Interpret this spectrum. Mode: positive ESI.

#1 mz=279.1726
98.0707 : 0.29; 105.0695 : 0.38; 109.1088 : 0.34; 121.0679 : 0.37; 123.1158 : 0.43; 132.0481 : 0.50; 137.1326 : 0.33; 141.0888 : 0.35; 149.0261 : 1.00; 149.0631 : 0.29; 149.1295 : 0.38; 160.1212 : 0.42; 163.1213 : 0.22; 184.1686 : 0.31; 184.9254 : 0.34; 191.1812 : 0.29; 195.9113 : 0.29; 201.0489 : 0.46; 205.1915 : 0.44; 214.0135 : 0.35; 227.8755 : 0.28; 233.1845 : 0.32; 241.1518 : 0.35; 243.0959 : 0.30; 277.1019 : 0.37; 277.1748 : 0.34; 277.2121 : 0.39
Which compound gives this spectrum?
Ion formula probably C18H24NaO+. Another ion of the same compound would help confirm this. Elutes at 6.5 min.

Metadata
Organism or sample type: Cyanobacteria
Instrument: maXis
Preparation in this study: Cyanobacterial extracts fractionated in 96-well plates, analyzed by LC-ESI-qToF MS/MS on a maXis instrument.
Method: LC-ESI-qToF MS/MS, maXis
Project: Cyanobacteria
